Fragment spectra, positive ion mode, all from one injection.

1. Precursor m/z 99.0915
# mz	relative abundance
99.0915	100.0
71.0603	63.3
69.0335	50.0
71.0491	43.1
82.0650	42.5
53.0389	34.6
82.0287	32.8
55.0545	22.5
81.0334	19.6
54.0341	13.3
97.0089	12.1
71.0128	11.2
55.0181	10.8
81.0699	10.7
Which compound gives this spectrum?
Ion C5H11N2+, likely [M+H]+ of C5H10N2; structure open. RT 2.8 min.

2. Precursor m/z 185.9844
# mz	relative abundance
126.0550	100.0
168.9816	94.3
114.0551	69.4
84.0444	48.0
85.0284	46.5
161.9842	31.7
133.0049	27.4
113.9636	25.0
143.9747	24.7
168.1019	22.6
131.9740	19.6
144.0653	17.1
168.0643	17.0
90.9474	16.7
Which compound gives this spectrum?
Likely iron adduct ion: FeC5H8NO3+. RT 2.8 min.

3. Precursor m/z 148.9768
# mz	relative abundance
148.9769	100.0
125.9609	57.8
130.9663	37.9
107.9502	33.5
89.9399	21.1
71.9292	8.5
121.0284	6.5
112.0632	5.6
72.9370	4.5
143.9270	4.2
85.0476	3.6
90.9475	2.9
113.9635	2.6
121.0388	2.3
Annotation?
Likely inorganic or metal-containing ion. RT 2.8 min.

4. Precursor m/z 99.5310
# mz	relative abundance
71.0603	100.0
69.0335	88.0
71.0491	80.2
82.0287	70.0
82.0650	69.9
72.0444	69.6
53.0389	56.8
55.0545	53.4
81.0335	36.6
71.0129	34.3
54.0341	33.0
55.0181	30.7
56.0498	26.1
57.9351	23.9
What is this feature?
Unassigned. RT 2.8 min.

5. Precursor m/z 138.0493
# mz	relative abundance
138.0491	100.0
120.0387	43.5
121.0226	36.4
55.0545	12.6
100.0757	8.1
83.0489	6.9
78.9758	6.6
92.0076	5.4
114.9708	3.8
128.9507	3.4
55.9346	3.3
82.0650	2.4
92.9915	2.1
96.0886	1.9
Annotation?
Losses from the precursor: NH3 to 121.0226, H2O to 120.0387, C2H6O to 92.0076, C3H9N to 78.9758. RT 2.8 min.

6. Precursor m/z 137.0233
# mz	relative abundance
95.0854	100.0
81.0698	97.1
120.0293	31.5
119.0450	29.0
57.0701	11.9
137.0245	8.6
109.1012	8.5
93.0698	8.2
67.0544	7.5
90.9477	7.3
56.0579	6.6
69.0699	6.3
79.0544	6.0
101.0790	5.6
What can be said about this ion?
Tentative composition C7H5O3+. Possibly formed in the source. Much of the strong signal is not assigned to this ion. RT 2.8 min.

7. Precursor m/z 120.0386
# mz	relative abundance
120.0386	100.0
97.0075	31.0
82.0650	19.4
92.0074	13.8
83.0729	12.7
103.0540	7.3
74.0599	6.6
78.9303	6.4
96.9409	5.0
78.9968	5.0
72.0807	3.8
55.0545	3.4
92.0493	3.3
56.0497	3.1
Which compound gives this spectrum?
Losses from the precursor: C2H4 to 92.0074. RT 2.8 min.

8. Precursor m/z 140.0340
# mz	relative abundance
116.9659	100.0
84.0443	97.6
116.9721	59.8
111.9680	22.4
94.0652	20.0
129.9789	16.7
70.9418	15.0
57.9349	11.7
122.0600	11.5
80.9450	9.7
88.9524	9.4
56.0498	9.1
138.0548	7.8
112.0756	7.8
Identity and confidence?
Ion formula C6H6NO3+; adduct and structure open. This scan alone may not settle the call. Much of the strong signal is not assigned to this ion. RT 2.8 min.

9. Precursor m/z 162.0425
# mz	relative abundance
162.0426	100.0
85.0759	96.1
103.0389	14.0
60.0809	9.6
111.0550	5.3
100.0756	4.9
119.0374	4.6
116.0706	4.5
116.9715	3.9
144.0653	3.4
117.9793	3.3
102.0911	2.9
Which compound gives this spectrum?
Tentative composition C6H9KN3+. Another ion of the same compound would help confirm this. RT 2.8 min.

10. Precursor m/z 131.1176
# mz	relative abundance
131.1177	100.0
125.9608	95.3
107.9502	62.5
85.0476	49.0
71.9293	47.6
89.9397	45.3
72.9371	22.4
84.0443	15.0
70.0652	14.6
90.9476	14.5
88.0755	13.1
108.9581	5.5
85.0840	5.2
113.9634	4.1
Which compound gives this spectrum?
Tentative composition C6H15N2O+. Much of the strong signal is not assigned to this ion. RT 2.8 min.

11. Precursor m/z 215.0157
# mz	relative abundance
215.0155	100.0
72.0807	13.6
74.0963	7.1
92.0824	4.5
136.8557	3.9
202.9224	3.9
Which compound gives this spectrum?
Tentative composition C6H8NaO7+. Another ion of the same compound would help confirm this. RT 2.8 min.

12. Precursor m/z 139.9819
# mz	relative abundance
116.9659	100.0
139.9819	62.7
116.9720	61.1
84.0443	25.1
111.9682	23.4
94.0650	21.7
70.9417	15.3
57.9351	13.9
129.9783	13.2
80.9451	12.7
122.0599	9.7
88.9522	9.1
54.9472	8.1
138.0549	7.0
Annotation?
Likely inorganic or metal-containing ion. RT 2.8 min.

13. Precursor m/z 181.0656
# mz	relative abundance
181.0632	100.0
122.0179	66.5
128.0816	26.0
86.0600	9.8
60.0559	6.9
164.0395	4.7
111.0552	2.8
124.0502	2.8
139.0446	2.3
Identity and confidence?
Low-mass fragments fit 86.0600 C4H8NO+. RT 2.9 min.

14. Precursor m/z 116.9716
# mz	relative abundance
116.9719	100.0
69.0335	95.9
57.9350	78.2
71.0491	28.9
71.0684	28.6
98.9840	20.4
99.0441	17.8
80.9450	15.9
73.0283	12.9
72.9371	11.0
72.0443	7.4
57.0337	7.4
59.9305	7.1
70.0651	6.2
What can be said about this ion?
Likely inorganic or metal-containing ion. This scan alone may not settle the call. RT 2.9 min.

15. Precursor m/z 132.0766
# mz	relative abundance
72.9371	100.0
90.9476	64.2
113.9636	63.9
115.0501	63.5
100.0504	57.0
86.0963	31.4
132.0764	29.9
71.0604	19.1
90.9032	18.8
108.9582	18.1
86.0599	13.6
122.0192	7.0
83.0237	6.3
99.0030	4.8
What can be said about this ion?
Ion C4H10N3O2+, likely [M+H]+ of C4H9N3O2; structure open. Much of the strong signal is not assigned to this ion. RT 2.9 min.

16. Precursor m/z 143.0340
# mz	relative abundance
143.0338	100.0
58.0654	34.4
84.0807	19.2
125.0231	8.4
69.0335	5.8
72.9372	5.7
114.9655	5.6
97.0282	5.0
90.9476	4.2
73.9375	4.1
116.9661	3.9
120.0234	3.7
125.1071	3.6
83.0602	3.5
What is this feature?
Losses from the precursor: H2O to 125.0231, CH2O2 to 97.0282, C2H2O3 to 69.0335. Low-mass fragments fit 125.0231 C6H5O3+, 97.0282 C5H5O2+, 69.0335 C4H5O+. RT 2.9 min.

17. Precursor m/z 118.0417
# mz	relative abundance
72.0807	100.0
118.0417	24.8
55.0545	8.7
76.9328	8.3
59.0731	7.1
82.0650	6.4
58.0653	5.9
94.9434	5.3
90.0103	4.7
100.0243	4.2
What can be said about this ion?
Low-mass fragments fit 82.0650 C5H8N+, 58.0653 C3H8N+, 55.0545 C4H7+. RT 2.9 min.

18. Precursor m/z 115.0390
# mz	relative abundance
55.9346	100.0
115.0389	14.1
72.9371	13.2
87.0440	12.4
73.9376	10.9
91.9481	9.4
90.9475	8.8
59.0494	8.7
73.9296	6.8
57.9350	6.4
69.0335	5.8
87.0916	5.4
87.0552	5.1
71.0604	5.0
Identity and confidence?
Tentative composition C5H7O3+. This scan alone may not settle the call. Much of the strong signal is not assigned to this ion. RT 2.9 min.

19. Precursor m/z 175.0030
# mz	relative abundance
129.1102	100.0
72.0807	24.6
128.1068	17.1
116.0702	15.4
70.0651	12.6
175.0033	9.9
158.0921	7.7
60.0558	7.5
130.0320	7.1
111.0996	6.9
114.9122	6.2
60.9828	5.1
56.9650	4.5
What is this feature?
Unknown. RT 2.9 min.

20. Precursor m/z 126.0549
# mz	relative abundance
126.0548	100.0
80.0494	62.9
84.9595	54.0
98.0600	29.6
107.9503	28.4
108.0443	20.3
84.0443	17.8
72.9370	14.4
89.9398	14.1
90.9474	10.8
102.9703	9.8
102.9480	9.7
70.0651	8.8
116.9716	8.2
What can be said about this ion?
Ion formula C6H8NO2+; adduct and structure open. RT 2.9 min.

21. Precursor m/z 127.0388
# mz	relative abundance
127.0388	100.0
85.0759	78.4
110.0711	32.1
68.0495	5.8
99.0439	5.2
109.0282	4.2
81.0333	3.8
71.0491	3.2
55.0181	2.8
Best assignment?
Ion formula C6H7O3+; adduct and structure open. This scan alone may not settle the call. RT 2.9 min.

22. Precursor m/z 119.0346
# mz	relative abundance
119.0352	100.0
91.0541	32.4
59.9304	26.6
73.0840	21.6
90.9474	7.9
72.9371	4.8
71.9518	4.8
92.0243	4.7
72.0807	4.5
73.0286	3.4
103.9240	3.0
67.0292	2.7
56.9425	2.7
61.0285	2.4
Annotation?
Tentative composition C5H3N4+. Another ion of the same compound would help confirm this. RT 2.9 min.

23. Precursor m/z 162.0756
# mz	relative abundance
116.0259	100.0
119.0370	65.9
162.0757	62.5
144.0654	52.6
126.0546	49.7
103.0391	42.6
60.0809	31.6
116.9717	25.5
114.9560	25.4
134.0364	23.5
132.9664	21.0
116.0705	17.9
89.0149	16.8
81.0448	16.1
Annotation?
Ion C6H12NO4+, likely [M+H]+ of C6H11NO4; structure open. RT 3.0 min.

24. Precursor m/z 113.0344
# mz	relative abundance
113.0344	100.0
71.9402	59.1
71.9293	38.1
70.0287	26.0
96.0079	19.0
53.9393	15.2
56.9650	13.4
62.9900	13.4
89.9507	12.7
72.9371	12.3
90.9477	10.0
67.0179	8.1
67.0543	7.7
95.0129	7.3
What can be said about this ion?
Ion C4H5N2O2+, likely [M+H]+ of C4H4N2O2; structure open. RT 3.0 min.

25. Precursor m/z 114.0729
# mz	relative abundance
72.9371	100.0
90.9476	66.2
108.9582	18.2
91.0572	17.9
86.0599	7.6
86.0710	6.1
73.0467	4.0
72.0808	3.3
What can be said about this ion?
Unknown. RT 3.0 min.

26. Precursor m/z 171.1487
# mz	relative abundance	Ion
171.1489	100.0	C9H19N2O+ precursor
89.0708	57.0	C3H9N2O+
72.0444	28.3	C3H6NO+
83.0854	6.2	C6H11+
161.0280	2.3
55.0545	2.2
What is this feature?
Ion C9H19N2O+, likely [M+H]+ of C9H18N2O; structure open. RT 3.0 min.
Structure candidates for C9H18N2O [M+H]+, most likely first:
- 3-Cyclohexyl-1,1-dimethylurea, CN(C)C(=O)NC1CCCCC1 0.28
- other 0.72

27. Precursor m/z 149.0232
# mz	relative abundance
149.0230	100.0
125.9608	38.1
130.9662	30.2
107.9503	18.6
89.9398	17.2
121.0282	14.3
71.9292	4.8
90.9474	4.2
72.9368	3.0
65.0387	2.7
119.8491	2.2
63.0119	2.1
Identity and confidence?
Likely inorganic or metal-containing ion. RT 3.0 min.

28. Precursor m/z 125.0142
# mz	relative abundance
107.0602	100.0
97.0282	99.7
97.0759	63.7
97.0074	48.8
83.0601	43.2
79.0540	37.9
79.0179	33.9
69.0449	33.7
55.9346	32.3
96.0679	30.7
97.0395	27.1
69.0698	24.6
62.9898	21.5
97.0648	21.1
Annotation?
No annotation. RT 3.0 min.

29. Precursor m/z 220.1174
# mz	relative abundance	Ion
220.1175	100.0	C9H18NO5+ precursor
148.0967	30.0	C6H14NO3+
89.0232	20.2	C3H5O3+
161.0439	9.0	C6H9O5+
60.0809	3.1	C3H10N+
91.8915	2.3
Best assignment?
Ion C9H18NO5+, likely [M]+ of C9H18NO5; structure open. RT 3.0 min.
Structure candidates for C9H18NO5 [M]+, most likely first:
- CC(OC(=O)OCC[N+](C)(C)C)C(=O)O (in silico) 0.18
- other 0.82

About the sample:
Species: Homo sapiens
Preparation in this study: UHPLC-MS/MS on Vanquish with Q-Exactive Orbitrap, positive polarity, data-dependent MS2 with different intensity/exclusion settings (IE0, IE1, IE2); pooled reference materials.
Method: LC-MS/MS positive, data-dependent MS2 setting IE2
Material: serum (reference material SRM 909c)
Project: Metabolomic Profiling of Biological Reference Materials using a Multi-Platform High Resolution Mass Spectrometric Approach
